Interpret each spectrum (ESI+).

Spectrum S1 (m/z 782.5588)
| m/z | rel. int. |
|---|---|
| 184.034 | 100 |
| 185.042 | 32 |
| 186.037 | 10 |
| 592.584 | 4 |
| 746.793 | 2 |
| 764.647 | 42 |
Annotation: Best ion formula, uncertain: C44H79NO8P+. The selected precursor is its M+2 isotope peak. Eluted at 16.6 min.

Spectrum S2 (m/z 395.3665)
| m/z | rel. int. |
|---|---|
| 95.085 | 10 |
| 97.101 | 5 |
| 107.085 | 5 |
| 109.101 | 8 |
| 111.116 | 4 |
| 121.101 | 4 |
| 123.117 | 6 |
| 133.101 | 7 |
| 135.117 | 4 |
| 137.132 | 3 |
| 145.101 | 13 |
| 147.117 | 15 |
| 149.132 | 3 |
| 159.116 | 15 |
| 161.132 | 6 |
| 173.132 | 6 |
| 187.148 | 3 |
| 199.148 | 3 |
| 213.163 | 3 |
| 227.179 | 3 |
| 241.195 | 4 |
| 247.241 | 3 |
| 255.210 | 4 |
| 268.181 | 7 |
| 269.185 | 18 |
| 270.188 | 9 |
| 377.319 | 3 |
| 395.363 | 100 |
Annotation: Low-mass fragments fit 173.132 C13H17+, 161.132 C12H17+, 159.116 C12H15+, 149.132 C11H17+, 147.117 C11H15+, 145.101 C11H13+, 137.132 C10H17+, 135.117 C10H15+, 133.101 C10H13+, 123.117 C9H15+, 121.101 C9H13+, 111.116 C8H15+, 109.101 C8H13+, 107.085 C8H11+, 97.101 C7H13+, 95.085 C7H11+. Eluted at 16.7 min.

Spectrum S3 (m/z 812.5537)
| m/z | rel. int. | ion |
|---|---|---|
| 313.248 | 94 |  |
| 331.361 | 4 |  |
| 465.317 | 10 |  |
| 539.324 | 96 | C26H51O9S+ |
| 551.540 | 100 |  |
| 569.535 | 11 |  |
| 586.658 | 2 |  |
| 671.551 | 3 |  |
| 776.754 | 4 |  |
| 777.703 | 9 |  |
| 793.991 | 3 |  |
| 794.737 | 29 |  |
| 795.588 | 3 |  |
Annotation: The ion is C41H82NO12S+. This scan alone may not settle the call. Eluted at 16.6 min.

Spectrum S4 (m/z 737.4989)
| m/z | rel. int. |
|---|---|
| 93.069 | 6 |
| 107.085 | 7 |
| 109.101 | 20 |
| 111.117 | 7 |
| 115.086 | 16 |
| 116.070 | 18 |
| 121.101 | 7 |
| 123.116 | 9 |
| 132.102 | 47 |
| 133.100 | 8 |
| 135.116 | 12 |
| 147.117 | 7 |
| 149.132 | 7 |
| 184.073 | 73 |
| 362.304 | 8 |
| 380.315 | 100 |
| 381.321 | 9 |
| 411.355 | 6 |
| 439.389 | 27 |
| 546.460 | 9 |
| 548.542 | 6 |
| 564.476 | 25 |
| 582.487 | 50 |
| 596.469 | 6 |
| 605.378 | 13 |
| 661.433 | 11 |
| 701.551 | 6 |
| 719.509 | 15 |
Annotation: Low-mass fragments fit 149.132 C11H17+, 147.117 C11H15+, 135.116 C10H15+, 132.102 C6H14NO2+, 123.116 C9H15+, 121.101 C9H13+, 116.070 C5H10NO2+, 115.086 C5H11N2O+, 111.117 C8H15+, 109.101 C8H13+, 107.085 C8H11+, 93.069 C7H9+. Eluted at 16.5 min.

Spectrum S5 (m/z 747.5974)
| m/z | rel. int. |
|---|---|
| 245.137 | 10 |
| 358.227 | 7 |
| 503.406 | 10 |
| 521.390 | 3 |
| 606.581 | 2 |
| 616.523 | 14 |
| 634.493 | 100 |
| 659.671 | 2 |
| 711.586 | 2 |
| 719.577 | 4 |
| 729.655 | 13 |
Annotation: Tentative formulas, best first: C41H84N2O7P+, score 0.51. Top candidate: [M+H]+ of C41H83N2O7P. Eluted at 16.7 min.

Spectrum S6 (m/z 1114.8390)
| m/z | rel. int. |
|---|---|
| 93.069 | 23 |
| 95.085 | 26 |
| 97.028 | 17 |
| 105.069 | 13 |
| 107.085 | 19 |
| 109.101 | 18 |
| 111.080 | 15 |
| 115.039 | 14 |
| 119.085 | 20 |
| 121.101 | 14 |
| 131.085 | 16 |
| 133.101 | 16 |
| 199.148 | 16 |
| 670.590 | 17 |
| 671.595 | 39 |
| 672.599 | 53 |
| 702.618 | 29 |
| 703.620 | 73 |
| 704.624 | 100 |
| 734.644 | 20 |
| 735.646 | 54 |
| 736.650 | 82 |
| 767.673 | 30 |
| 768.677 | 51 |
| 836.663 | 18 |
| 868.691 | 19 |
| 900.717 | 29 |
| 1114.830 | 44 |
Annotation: Low-mass fragments fit 133.101 C10H13+, 131.085 C10H11+, 121.101 C9H13+, 119.085 C9H11+, 115.039 C5H7O3+, 109.101 C8H13+, 107.085 C8H11+, 105.069 C8H9+, 95.085 C7H11+, 93.069 C7H9+. Eluted at 16.8 min.

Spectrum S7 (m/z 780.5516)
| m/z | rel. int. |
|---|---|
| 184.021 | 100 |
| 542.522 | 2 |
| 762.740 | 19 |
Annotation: Best ion formula, uncertain: C44H79NO8P+. Eluted at 16.5 min.

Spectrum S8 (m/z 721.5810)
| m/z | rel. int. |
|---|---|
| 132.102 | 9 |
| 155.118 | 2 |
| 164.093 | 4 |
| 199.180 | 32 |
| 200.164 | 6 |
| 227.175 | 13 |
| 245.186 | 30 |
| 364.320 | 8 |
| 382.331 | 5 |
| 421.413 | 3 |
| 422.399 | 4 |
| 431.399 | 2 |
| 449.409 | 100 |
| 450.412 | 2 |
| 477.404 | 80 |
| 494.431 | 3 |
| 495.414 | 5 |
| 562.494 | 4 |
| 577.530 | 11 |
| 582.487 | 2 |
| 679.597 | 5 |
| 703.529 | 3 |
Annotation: Low-mass fragments fit 132.102 C6H14NO2+. Tentative formulas, best first: C39H82N2O7P+, score 0.16; C41H77N4O6+, score 0.08. Eluted at 16.5 min.

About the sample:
Source given for the study: soil microbial community
Acquired on: LTQ Orbitrap Velos Pro
Run details: treatment: dry soil, no rewetting; time: 0 min after wet-up; material: arid grassland soil; method: LC-MS/MS positive mode, reversed-phase lipidomics
Title: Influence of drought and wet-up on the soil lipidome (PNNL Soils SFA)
